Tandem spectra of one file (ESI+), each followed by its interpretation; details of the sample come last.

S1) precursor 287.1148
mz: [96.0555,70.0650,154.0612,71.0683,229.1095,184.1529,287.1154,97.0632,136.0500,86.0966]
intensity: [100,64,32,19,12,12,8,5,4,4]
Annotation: Candidate ion formulas, none certain: C14H15N4O3+ (67% of fragment height). The first would be C14H14N4O3 as [M+H]+. If C14H15N4O3+: peaks explained: 154.0612 C6H8N3O2+, 136.0500 C6H6N3O+, 96.0555 C4H6N3+, 70.0650 C4H8N+. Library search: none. RT 1.8 min.

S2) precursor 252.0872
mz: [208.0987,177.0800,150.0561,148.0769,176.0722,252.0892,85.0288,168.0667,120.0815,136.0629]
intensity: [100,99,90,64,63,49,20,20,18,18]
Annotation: Ion formula probably C12H14NO5+. This ion alone may not settle the call. RT 1.9 min.

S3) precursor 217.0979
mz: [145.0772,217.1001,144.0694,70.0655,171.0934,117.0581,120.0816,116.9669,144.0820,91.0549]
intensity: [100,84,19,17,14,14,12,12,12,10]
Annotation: Small ions: 70.0655 C4H8N+. No formula scored well. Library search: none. RT 2.0 min.

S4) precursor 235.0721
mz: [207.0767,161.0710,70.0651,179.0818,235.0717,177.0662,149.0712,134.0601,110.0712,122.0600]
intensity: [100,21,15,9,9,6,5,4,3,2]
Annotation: Ion formula probably C11H11N2O4+. (p = 0.51). RT 2.0 min.
Assigned peaks: m/z 235.0717 C11H11N2O4+ (precursor); m/z 207.0767 C10H11N2O3+ (loss of CO); m/z 179.0818 C9H11N2O2+ (loss of C2O2); m/z 177.0662 C9H9N2O2+ (loss of C2H2O2); m/z 161.0710 C9H9N2O+ (loss of C2H2O3); m/z 149.0712 C8H9N2O+ (loss of C3H2O3)

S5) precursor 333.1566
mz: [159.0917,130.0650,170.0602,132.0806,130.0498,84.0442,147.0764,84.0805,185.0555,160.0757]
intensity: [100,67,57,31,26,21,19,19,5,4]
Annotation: [M+H]+ of C16H20N4O4; a weak lead is tryptophylglutamine, NC(=O)CCC(NC(=O)C(N)Cc1c[nH]c2ccccc12)C(=O)O or something close to it. Class: Carboxylic acids and derivatives. (p = 0.53). RT 2.0 min.
Possible structures for C16H20N4O4 [M+H]+ (probability): tryptophylglutamine, NC(=O)CCC(NC(=O)C(N)Cc1c[nH]c2ccccc12)C(=O)O: 0.53; Tryptophyl-Gamma-glutamate, NC(CCC(=O)NC(=O)C(N)Cc1c[nH]c2ccccc12)C(=O)O: 0.03; something else: 0.44
Assigned peaks: m/z 185.0555 C7H9N2O4+; m/z 170.0602 C11H8NO+; m/z 160.0757 C10H10NO+; m/z 159.0917 C10H11N2+; m/z 147.0764 C5H11N2O3+; m/z 132.0806 C9H10N+; m/z 130.0650 C9H8N+; m/z 130.0498 C5H8NO3+; m/z 84.0805 C5H10N+; m/z 84.0442 C4H6NO+

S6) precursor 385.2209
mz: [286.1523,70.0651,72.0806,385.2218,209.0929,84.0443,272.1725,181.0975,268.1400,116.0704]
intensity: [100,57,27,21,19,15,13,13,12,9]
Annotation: Small ions: 116.0704 C5H10NO2+, 84.0443 C4H6NO+, 72.0806 C4H10N+, 70.0651 C4H8N+. No formula scored well. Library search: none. RT 2.1 min.

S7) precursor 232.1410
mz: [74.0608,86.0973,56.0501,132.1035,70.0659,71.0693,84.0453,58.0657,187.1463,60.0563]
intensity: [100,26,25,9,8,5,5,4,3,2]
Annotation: Ion formula probably C8H18N5O3+. (p = 0.58). RT 2.1 min.
Assigned peaks: m/z 86.0973 C5H12N+; m/z 84.0453 C4H6NO+; m/z 74.0608 C3H8NO+; m/z 70.0659 C4H8N+; m/z 58.0657 C3H8N+; m/z 56.0501 C3H6N+

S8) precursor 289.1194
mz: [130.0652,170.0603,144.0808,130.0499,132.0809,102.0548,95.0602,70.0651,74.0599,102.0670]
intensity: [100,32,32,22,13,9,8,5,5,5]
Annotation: Ion formula probably C15H17N2O4+. (p = 0.81). RT 2.1 min.
Assigned peaks: m/z 170.0603 C11H8NO+; m/z 144.0808 C10H10N+; m/z 132.0809 C9H10N+; m/z 130.0652 C9H8N+; m/z 130.0499 C5H8NO3+; m/z 102.0548 C4H8NO2+; m/z 95.0602 C5H7N2+; m/z 74.0599 C3H8NO+; m/z 70.0651 C4H8N+

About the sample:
Organism or sample type: Burkholderia
Acquired on: Orbitrap ID-X
Sample metadata: extract: butanol; method: Orbitrap ID-X LC-MS/MS; genotype: empty vector control
Title: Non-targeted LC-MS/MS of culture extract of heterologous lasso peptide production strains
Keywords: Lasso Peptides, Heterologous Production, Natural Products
